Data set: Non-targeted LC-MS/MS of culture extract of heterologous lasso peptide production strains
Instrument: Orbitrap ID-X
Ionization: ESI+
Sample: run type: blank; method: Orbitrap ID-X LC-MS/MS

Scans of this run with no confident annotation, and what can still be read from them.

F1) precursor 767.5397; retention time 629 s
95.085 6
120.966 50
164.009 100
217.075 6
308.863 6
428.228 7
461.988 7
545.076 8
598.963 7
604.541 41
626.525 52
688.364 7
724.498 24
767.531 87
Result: By mass alone: 95.085 C7H11+. Formula: undetermined. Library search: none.

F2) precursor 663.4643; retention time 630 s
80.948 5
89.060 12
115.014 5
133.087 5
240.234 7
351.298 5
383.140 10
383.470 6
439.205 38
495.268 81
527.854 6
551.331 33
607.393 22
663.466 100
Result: Ion formula probably C33H68NaO11+. Another ion of the same compound would help confirm this. Much of the strong signal is not assigned to this ion.

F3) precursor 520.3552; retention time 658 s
87.044 9
89.059 68
133.085 43
177.112 10
251.046 16 C12H12O4P+
307.109 43 C16H20O4P+
363.172 100 C20H28O4P+
419.234 38 C24H36O4P+
475.297 14 C28H44O4P+
520.352 5 C30H51NO4P+ (precursor)
Result: [M+NH4]+ of C30H47O4P; best candidate, uncertain: bis(2,4-ditert-butylphenyl) ethyl phosphate, CCOP(=O)(Oc1ccc(C(C)(C)C)cc1C(C)(C)C)Oc1ccc(C(C)(C)C)cc1C(C)(C)C. (p = 0.66).
Structure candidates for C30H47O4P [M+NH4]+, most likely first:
66% bis(2,4-ditert-butylphenyl) ethyl phosphate, CCOP(=O)(Oc1ccc(C(C)(C)C)cc1C(C)(C)C)Oc1ccc(C(C)(C)C)cc1C(C)(C)C
34% none of these

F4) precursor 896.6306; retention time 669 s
95.085 16 C7H11+
97.028 22 C5H5O2+
97.101 10 C7H13+
109.028 18 C6H5O2+
109.101 11 C8H13+
111.117 9 C8H15+
123.117 10 C9H15+
127.039 19 C6H7O3+
145.049 24 C6H9O4+
225.221 8 C15H29O+
313.274 17 C19H37O3+
369.263 100 C21H37O5+
383.280 11 C22H39O5+
387.274 55 C21H39O6+
Result: C46H90NO15+; most likely C46H86O15 as [M+NH4]+. No structure assigned. (p = 0.88)

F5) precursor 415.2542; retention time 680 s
89.060 100 C4H9O2+ from *CCOCCO
133.086 45
160.076 26
177.103 18
320.753 6
389.417 7
Result: [M+H]+ of C18H38O10, probably Nonaethylene glycol, OCCOCCOCCOCCOCCOCCOCCOCCOCCO. (p = 0.85).
Structure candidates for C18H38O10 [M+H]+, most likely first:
85% Nonaethylene glycol, OCCOCCOCCOCCOCCOCCOCCOCCOCCO
5% OCCOCCOCCOCC(COCCO)COCCOCCOCCO
10% none of these

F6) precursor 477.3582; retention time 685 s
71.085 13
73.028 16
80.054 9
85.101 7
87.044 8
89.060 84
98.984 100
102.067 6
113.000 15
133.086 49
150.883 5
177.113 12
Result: By mass alone: 89.060 C4H9O2+, 87.044 C4H7O2+, 85.101 C6H13+, 73.028 C3H5O2+, 71.085 C5H11+. Often a marker: 89.060 (polyethylene glycol unit); isomers are possible. Formula: undetermined. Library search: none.

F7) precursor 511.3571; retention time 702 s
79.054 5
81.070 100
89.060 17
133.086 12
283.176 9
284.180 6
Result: By mass alone: 89.060 C4H9O2+, 81.070 C6H9+, 79.054 C6H7+. Often a marker: 89.060 (polyethylene glycol unit); isomers are possible. Formula: undetermined. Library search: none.

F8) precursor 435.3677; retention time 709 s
87.101 4
89.060 100
109.101 5 C8H13+
133.086 45
151.097 4 C6H15O4+
195.124 6 C8H19O5+
239.149 26 C10H23O6+
Result: [M+H]+ of C24H50O6; a weak lead is CCCCCCCCCCCCCCOCCOCCOCCOCCOCCO or something close to it. (p = 0.52).
Structure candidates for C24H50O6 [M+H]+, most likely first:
52% CCCCCCCCCCCCCCOCCOCCOCCOCCOCCO
3% CCCCCCCCCCCCC(C)OCCOCCOCCOCCOCCO (in silico)
45% none of these

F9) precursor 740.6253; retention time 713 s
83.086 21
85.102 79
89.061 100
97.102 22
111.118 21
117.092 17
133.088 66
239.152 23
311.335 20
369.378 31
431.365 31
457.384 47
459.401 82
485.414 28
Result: Ion formula probably C40H86NO10+.

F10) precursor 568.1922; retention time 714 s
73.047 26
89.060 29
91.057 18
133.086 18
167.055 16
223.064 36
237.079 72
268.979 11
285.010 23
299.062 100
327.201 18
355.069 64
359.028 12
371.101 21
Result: Likely siloxane background ion. (p = 0.95)

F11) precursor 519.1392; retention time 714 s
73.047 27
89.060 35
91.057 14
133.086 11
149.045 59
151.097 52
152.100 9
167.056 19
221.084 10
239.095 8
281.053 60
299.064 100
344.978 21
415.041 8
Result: By mass alone: 89.060 C4H9O2+. Often a marker: 89.060 (polyethylene glycol unit); isomers are possible. Formula: undetermined. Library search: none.

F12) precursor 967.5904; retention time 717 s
114.985 4
197.078 6 C8H14NaO4+
219.174 19 C15H23O+
481.168 6
542.036 7
967.595 100 C57H84NaO11+ (precursor)
Result: [M+Na]+ of C57H84O11; best candidate, uncertain: CC(C)(C)c1cc(CCC(=O)OCC(COC=O)(COC(=O)CCc2cc(C(C)(C)C)c(O)c(C(C)(C)C)c2)COC(=O)CCc2cc(C(C)(C)C)c(O)c(C(C)(C)C)c2)cc(C(C)(C)C)c1O. Another ion of the same compound would help confirm this. (p = 0.55)

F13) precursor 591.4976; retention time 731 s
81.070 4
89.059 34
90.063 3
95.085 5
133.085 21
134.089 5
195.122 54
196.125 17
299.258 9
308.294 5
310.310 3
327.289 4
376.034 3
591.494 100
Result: By mass alone: 95.085 C7H11+, 89.059 C4H9O2+, 81.070 C6H9+. Often a marker: 89.059 (polyethylene glycol unit); isomers are possible. Formula: undetermined. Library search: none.

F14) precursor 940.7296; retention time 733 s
227.201 95 C14H27O2+
255.232 45 C16H31O2+
283.263 100 C18H35O2+
Result: [M+NH4]+ of C50H98O14; a weak lead is CCCCCCCCCCCCCCCC(=O)OCCOCCOCCOCCOCCOCCOCCOCCOCCOCCOCCOC(=O)CCCCCCCCCCC or something close to it. (p = 0.63).
Structure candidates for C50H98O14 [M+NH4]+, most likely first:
63% CCCCCCCCCCCCCCCC(=O)OCCOCCOCCOCCOCCOCCOCCOCCOCCOCCOCCOC(=O)CCCCCCCCCCC
37% none of these

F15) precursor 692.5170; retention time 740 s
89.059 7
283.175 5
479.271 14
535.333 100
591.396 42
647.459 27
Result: Losses from the precursor: C2H7N to 647.459. By mass alone: 89.059 C4H9O2+. Formula: undetermined. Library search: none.
